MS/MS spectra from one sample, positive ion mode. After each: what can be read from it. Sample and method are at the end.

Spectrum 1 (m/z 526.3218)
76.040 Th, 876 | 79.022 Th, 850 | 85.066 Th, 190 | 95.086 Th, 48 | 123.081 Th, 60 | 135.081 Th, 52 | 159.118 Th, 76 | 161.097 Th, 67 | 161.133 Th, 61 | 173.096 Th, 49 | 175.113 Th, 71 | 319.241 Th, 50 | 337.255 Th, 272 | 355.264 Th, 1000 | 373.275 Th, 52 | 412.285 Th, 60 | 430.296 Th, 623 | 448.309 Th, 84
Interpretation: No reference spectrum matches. No confident formula. Small ions: 161.133 C12H17+, 159.118 C12H15+, 135.081 C9H11O+, 123.081 C8H11O+, 85.066 C5H9O+. RT 9.1 min.

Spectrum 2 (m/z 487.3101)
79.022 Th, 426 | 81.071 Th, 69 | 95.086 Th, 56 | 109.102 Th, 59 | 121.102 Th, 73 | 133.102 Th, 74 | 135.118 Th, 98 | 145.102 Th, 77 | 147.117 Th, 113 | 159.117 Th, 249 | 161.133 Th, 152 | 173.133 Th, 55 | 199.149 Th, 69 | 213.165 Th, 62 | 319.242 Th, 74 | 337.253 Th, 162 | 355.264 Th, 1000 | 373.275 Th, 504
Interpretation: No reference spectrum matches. Candidate ion formulas, none certain: C26H47O6S+ (96% of fragment height). Small ions: 173.133 C13H17+, 161.133 C12H17+, 159.117 C12H15+, 147.117 C11H15+, 145.102 C11H13+, 135.118 C10H15+, 133.102 C10H13+, 121.102 C9H13+, 109.102 C8H13+, 95.086 C7H11+, 81.071 C6H9+. RT 9.2 min.

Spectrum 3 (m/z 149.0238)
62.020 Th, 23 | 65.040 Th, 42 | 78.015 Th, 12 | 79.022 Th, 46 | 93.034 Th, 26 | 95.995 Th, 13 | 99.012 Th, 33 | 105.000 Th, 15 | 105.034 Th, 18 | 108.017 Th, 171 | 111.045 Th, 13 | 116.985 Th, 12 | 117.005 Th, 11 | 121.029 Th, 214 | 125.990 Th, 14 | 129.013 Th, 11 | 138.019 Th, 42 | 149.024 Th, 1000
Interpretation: Composition C8H5O3+; not identified further. Possibly formed in the source. RT 9.2 min.

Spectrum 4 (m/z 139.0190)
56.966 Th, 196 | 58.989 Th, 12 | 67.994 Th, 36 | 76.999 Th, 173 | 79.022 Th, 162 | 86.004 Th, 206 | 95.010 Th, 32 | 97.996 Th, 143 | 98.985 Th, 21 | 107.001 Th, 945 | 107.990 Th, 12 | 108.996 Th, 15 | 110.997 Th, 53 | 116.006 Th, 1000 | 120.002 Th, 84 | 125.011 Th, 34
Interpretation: Likely calcium adduct ion: CaC4H7N2O+. This scan alone may not settle the call. (p = 0.84). RT 9.4 min.

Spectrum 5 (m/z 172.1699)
57.071 Th, 62 [C4H9+] | 60.045 Th, 10 [C2H6NO+] | 67.055 Th, 22 [C5H7+] | 69.071 Th, 20 [C5H9+] | 71.050 Th, 10 [C4H7O+] | 71.086 Th, 29 [C5H11+] | 74.061 Th, 54 [C3H8NO+ (C7H14 lost)] | 81.071 Th, 11 [C6H9+ (C4H13NO lost)] | 83.050 Th, 10 [C5H7O+ (C5H15N lost)] | 85.102 Th, 17 [C6H13+ (C4H9NO lost)] | 88.077 Th, 248 [C4H10NO+ (C6H12 lost)] | 102.092 Th, 108 [C5H12NO+ (C5H10 lost)] | 109.102 Th, 42 [C8H13+ (C2H9NO lost)] | 116.108 Th, 35 [C6H14NO+ (C4H8 lost)] | 130.967 Th, 35 | 148.978 Th, 23 | 155.107 Th, 11 | 172.170 Th, 1000 [precursor]
Interpretation: [M+H]+ of C10H21NO, probably Decanamide, CCCCCCCCCC(N)=O. (p = 0.72). RT 9.5 min.
Structure candidates for C10H21NO [M+H]+, most likely first: 0.72 Decanamide, CCCCCCCCCC(N)=O; 0.28 not listed

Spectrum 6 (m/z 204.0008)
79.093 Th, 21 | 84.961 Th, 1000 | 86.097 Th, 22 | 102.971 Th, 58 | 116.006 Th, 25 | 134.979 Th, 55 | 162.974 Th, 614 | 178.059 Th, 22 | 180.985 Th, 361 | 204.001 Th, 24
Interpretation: Reads as inorganic or metal-containing ion. (p = 0.80). RT 9.5 min.

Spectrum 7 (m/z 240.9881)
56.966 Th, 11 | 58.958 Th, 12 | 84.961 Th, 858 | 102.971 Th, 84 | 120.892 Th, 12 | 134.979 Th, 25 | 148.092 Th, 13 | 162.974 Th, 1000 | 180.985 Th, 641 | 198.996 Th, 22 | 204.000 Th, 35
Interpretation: Reads as inorganic or metal-containing ion. (p = 0.80). RT 9.5 min.

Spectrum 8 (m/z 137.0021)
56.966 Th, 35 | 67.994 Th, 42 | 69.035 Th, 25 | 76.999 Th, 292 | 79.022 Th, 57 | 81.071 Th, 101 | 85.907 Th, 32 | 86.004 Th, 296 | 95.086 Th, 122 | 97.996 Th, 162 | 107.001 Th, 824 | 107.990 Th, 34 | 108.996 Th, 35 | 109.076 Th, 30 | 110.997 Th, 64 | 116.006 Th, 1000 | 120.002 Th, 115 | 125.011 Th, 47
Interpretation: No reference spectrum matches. No confident formula. RT 9.5 min.

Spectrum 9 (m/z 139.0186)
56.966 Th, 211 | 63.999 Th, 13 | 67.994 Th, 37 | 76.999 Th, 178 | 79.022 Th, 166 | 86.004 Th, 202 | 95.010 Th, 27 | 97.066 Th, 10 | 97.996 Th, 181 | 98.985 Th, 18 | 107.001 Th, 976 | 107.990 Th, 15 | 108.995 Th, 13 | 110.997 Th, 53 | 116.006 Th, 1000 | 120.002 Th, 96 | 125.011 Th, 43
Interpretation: Likely calcium adduct ion: CaC4H7N2O+. This scan alone may not settle the call. (p = 0.91). RT 9.9 min.

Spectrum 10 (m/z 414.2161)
73.041 Th, 66 | 76.018 Th, 56 | 78.002 Th, 59 | 136.076 Th, 202 [C8H10NO+] | 147.033 Th, 66 [C6H8KN2+] | 159.117 Th, 101 [C12H15+] | 182.082 Th, 240 [C9H12NO3+] | 198.956 Th, 65 | 244.130 Th, 69 | 262.272 Th, 66 | 294.093 Th, 75 | 355.264 Th, 197 | 414.217 Th, 1000 [precursor]
Interpretation: Tentatively CC(C)(C)C(=O)Nc1cc(NC(=O)C(C)(C)C)cc(NC(=O)C(C)(C)C)c1 (C21H33N3O3, [M+K]+). This ion alone may not settle the call. (p = 0.60). RT 10.1 min.

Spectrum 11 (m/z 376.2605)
57.071 Th, 110 [C4H9+] | 125.071 Th, 6 [C6H9N2O+] | 126.056 Th, 9 [C6H8NO2+] | 209.129 Th, 69 [C11H17N2O2+] | 210.113 Th, 12 [C11H16NO3+] | 218.130 Th, 19 [C12H16N3O+] | 219.114 Th, 14 [C12H15N2O2+] | 275.176 Th, 28 [C16H23N2O2+] | 292.203 Th, 54 [C16H26N3O2+ (C5H8O lost)] | 293.187 Th, 76 [C16H25N2O3+ (C5H9N lost)] | 302.187 Th, 145 [C17H24N3O2+ (C4H10O lost)] | 358.249 Th, 13 [C21H32N3O2+ (H2O lost)] | 376.261 Th, 1000 [precursor]
Interpretation: [M+H]+ of C21H33N3O3, probably CC(C)(C)C(=O)Nc1cc(NC(=O)C(C)(C)C)cc(NC(=O)C(C)(C)C)c1. Class: Benzene and substituted derivatives. (p = 0.75). RT 10.1 min.
Structure candidates for C21H33N3O3 [M+H]+, most likely first: 0.75 CC(C)(C)C(=O)Nc1cc(NC(=O)C(C)(C)C)cc(NC(=O)C(C)(C)C)c1; 0.25 not listed

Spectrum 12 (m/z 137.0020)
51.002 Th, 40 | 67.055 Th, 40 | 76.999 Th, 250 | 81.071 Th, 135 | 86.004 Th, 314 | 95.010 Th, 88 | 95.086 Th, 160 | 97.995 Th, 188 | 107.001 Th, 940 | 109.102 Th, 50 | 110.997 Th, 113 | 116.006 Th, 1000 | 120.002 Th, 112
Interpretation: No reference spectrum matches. No confident formula. RT 10.1 min.

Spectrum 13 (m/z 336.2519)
53.071 Th, 12 | 56.059 Th, 11 | 136.075 Th, 15 [C8H10NO+] | 179.964 Th, 45 | 194.116 Th, 313 [C9H17NNaO2+] | 197.975 Th, 60 | 208.132 Th, 129 [C10H19NNaO2+] | 278.815 Th, 14 | 314.134 Th, 15 | 336.252 Th, 1000 [precursor]
Interpretation: Composition C18H35NNaO3+; not identified further. This scan alone may not settle the call. (p = 0.90). RT 10.2 min.
Structure candidates for C18H35NO3 [M+Na]+, most likely first: 0.22 N-palmitoylglycine, CCCCCCCCCCCCCCCC(=O)NCC(=O)O; 0.03 9-(nonanoylamino)nonanoic Acid, CCCCCCCCC(=O)NCCCCCCCCC(=O)O; 0.75 not listed

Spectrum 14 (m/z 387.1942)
55.055 Th, 19 | 57.071 Th, 85 [C4H9+] | 71.050 Th, 107 [C4H7O+] | 83.050 Th, 184 [C5H7O+] | 91.889 Th, 15 | 101.061 Th, 83 [C5H9O2+] | 147.118 Th, 13 | 175.016 Th, 756 | 181.026 Th, 16 | 227.047 Th, 47 | 231.079 Th, 105 | 275.068 Th, 153 [C13H11N2O5+] | 275.093 Th, 12 | 298.037 Th, 11 | 331.090 Th, 18 | 331.099 Th, 13 | 331.132 Th, 1000 [C17H19N2O5+ (C4H8 lost)] | 387.194 Th, 138 [precursor]
Interpretation: Tentative composition C21H27N2O5+. (p = 0.75). RT 10.2 min.

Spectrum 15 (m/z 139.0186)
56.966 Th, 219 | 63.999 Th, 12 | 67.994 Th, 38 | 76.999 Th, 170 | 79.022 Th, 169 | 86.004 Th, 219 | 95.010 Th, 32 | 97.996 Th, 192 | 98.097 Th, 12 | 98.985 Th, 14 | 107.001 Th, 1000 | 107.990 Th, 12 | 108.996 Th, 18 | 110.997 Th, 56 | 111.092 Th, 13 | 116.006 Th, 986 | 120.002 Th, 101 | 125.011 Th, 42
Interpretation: Likely calcium adduct ion: CaC4H7N2O+. This scan alone may not settle the call. (p = 0.91). RT 10.3 min.

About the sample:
Sample origin: Bifidobacterium longum
Acquired on: Q Exactive
Sample metadata: treatment: no chemical mixture (control); method: C18 reverse phase, positive ESI, Q Exactive; time: 24 h; extract: methanol-water 1:1; strain: ATCC 15697
Project: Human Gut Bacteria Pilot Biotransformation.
